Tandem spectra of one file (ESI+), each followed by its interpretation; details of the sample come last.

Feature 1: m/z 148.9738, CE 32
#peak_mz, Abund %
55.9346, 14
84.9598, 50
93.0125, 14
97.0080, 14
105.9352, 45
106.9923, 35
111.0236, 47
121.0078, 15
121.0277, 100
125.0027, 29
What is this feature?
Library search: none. No formula scored well. The spectrum may be mixed. RT = 1.8 min

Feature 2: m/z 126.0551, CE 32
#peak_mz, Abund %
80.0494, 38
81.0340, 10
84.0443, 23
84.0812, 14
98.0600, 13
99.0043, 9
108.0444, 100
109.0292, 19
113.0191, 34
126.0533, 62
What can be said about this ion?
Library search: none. No formula scored well. Losses from the precursor: H2O to 108.0444, CH2O2 to 80.0494. Small ions: 108.0444 C6H6NO+, 98.0600 C5H8NO+, 84.0443 C4H6NO+, 81.0340 C5H5O+, 80.0494 C5H6N+. Often a marker: 84.0443 (glutamate or glutamine fragment); isomers are possible. The spectrum may be mixed. RT = 1.8 min

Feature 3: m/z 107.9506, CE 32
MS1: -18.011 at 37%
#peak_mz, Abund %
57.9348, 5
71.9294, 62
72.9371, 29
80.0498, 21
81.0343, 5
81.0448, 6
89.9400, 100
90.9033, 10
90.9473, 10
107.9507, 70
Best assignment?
Likely inorganic or metal-containing ion. Estimated probability 0.80. RT = 1.8 min

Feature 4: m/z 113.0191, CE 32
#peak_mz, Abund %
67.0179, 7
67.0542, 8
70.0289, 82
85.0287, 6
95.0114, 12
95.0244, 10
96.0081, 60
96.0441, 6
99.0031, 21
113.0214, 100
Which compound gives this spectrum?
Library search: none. No formula scored well. The spectrum may be mixed. RT = 1.8 min

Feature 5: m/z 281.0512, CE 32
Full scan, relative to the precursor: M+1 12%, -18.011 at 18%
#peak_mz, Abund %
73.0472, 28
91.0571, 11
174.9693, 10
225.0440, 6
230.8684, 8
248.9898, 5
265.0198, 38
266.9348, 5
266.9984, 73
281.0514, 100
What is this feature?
Likely siloxane background ion. Estimated probability 0.95. RT = 1.8 min

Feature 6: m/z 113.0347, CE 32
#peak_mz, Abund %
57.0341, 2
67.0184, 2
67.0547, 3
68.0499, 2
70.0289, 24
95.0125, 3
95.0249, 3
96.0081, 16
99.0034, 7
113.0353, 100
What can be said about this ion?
Tentatively Uracil, O=c1cc[nH]c(=O)[nH]1 (C4H4N2O2, [M+H]+). Estimated probability 0.67. The spectrum may be mixed. RT = 1.8 min.
Assigned peaks: 57.0341 C3H5O+ loss of CN2O; 70.0289 C3H4NO+ loss of HNCO; 95.0249 C4H3N2O+ loss of H2O; 96.0081 C4H2NO2+ loss of NH3; 113.0353 precursor
Possible structures for C4H4N2O2 [M+H]+ (probability): Uracil, O=c1cc[nH]c(=O)[nH]1 0.67; something else 0.33

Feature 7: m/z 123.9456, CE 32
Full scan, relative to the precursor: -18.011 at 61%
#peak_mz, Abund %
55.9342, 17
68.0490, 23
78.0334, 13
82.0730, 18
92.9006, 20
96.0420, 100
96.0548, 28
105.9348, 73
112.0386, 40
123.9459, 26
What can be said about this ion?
Reads as iron adduct ion (FeH4O4+). Estimated probability 0.96. RT = 1.8 min

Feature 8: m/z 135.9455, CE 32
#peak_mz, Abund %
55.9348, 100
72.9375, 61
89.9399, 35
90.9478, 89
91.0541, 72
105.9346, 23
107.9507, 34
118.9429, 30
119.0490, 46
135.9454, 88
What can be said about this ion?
Likely inorganic or metal-containing ion. Estimated probability 0.80. The spectrum may be mixed. RT = 1.8 min

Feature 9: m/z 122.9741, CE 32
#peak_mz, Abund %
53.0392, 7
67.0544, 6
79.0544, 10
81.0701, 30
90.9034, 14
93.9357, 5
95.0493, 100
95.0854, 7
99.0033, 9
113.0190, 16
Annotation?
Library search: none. No formula scored well. The spectrum may be mixed. RT = 1.8 min

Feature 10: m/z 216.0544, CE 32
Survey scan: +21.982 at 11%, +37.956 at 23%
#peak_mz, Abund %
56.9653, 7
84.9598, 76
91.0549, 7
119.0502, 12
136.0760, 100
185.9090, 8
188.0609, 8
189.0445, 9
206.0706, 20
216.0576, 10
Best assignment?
Reads as calcium adduct ion (CaC7H14NO4+). This scan alone may not settle the call. Estimated probability 0.82. RT = 1.8 min

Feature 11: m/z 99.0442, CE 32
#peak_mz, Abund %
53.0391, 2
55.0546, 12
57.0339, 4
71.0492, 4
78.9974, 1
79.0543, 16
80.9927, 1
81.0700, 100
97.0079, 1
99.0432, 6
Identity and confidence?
Likely formula C5H6O2 ([M+H]+, ion C5H7O2+). Much of the strong signal is not assigned to this ion. The spectrum may be mixed. RT = 1.8 min

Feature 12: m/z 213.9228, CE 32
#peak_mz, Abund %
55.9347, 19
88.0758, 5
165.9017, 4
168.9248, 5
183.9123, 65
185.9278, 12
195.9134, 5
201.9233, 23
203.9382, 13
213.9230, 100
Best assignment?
Likely inorganic or metal-containing ion. Estimated probability 0.80. RT = 1.8 min

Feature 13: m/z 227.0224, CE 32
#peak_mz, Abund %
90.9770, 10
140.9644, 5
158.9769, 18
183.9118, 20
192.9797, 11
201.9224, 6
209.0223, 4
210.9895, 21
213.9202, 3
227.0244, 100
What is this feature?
Likely inorganic or metal-containing ion. Estimated probability 0.80. RT = 1.8 min

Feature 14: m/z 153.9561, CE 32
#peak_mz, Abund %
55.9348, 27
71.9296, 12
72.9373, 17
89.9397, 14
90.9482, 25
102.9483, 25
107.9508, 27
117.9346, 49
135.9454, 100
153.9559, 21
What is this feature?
Likely inorganic or metal-containing ion. Estimated probability 0.80. The spectrum may be mixed. RT = 1.8 min

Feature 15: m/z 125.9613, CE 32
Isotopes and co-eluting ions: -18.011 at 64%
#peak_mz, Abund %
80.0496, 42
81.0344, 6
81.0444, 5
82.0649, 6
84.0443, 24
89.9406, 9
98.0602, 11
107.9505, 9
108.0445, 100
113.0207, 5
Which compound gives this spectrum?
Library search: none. No formula scored well. RT = 1.8 min

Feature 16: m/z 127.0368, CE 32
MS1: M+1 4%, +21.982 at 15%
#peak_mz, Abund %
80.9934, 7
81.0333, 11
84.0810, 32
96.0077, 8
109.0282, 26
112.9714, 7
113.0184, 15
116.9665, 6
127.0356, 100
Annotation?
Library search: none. No formula scored well. Small ions: 96.0077 C4H2NO2+. RT = 1.8 min

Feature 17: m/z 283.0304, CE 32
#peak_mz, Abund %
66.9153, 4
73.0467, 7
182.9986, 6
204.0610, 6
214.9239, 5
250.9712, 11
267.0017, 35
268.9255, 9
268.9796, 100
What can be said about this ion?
Likely inorganic or metal-containing ion. Estimated probability 0.80. RT = 1.8 min

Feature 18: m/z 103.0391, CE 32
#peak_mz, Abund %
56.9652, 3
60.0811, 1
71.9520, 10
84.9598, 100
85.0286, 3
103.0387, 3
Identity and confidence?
Likely formula C4H6O3 ([M+H]+, ion C4H7O3+). Much of the strong signal is not assigned to this ion. The spectrum may be mixed. RT = 1.9 min

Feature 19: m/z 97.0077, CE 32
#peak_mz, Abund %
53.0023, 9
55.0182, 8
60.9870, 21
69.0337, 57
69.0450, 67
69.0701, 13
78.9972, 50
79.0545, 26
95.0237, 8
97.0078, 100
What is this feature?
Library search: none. No formula scored well. Losses from the precursor: H2O to 78.9972, 2 H2O to 60.9870. The spectrum may be mixed. RT = 1.9 min

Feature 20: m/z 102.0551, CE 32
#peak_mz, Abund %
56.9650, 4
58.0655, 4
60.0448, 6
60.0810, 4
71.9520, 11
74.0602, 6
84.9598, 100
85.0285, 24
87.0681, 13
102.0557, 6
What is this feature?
Composition C4H8NO2+; not identified further. Much of the strong signal is not assigned to this ion. The spectrum may be mixed. RT = 1.9 min

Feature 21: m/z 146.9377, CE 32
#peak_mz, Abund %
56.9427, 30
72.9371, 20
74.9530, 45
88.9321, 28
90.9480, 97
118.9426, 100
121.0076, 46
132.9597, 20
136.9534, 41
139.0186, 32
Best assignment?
Likely inorganic or metal-containing ion. Estimated probability 0.80. The spectrum may be mixed. RT = 1.9 min

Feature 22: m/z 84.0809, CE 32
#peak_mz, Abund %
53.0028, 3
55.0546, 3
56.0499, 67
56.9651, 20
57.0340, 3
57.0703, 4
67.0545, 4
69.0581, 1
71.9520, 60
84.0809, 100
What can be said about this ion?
Composition C5H10N+; not identified further. This scan alone may not settle the call. The spectrum may be mixed. RT = 1.9 min

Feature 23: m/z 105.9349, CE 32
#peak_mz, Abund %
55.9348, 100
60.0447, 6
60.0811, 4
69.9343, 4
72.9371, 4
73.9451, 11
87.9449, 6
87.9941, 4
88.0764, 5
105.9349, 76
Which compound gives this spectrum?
Likely inorganic or metal-containing ion. Estimated probability 0.80. RT = 1.9 min

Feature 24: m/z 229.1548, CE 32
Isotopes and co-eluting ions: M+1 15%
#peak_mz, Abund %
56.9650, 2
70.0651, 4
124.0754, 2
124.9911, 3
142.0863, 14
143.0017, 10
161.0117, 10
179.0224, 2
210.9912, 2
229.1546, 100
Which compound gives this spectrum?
Ion formula probably C11H21N2O3+. RT = 1.9 min

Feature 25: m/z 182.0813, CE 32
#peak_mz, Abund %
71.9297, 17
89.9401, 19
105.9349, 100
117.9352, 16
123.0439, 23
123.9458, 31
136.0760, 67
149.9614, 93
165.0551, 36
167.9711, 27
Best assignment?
Likely formula C9H11NO3 ([M+H]+, ion C9H12NO3+). Much of the strong signal is not assigned to this ion. The spectrum may be mixed. RT = 1.9 min

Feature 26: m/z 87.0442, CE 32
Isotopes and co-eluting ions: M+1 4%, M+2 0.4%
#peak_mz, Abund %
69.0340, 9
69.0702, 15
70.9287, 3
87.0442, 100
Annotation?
Ion formula probably C4H7O2+. RT = 1.9 min

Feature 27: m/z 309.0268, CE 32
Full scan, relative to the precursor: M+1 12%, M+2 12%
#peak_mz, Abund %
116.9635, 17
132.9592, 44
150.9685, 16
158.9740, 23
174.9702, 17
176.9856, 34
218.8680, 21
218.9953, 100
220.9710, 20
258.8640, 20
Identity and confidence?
Likely inorganic or metal-containing ion. Estimated probability 0.80. RT = 1.9 min

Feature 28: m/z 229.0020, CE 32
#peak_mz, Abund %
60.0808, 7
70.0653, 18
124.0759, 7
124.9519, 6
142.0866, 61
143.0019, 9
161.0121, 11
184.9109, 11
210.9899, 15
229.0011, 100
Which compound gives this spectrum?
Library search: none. No formula scored well. The spectrum may be mixed. RT = 1.9 min

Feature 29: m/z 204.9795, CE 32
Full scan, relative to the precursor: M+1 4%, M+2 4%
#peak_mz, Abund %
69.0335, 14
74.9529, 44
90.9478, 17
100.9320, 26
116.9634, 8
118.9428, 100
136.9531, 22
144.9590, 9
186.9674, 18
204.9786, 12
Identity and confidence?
Likely inorganic or metal-containing ion. Estimated probability 0.80. RT = 1.9 min

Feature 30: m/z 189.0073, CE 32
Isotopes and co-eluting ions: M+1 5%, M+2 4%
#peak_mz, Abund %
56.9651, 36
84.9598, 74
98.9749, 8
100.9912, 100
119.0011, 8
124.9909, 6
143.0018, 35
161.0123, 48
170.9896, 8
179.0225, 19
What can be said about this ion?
Reads as calcium adduct ion (CaC5H9O5+). Estimated probability 0.97. RT = 1.9 min

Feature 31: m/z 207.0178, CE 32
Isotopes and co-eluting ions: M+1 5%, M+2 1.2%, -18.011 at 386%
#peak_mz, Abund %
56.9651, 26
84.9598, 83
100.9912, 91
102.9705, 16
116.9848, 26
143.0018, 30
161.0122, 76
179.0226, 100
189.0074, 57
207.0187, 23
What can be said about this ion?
Reads as calcium adduct ion (CaC5H11O6+). Estimated probability 0.72. RT = 1.9 min

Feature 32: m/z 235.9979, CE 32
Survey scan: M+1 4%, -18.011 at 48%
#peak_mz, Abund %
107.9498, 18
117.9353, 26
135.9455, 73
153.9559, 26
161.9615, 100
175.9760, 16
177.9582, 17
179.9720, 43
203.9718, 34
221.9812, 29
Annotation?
Likely inorganic or metal-containing ion. Estimated probability 0.80. RT = 1.9 min

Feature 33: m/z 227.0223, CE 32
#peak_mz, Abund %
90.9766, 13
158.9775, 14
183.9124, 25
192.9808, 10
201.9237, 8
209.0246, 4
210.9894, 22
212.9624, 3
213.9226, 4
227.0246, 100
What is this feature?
Likely inorganic or metal-containing ion. Estimated probability 0.80. The spectrum may be mixed. RT = 1.9 min

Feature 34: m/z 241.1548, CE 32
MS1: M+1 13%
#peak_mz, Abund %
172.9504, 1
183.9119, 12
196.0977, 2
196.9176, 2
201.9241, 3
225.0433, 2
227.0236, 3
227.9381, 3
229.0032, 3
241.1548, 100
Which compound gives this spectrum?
Ion formula probably C12H21N2O3+. This scan alone may not settle the call. RT = 1.9 min

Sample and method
Sample origin: Homo sapiens
Acquired on: Thermo Q Exactive HF-X Orbitrap
Study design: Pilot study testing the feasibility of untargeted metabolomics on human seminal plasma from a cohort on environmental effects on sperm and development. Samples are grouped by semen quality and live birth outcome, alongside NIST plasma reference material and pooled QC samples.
Run type: standard
Material: NIST SRM 1950 blood plasma
Sample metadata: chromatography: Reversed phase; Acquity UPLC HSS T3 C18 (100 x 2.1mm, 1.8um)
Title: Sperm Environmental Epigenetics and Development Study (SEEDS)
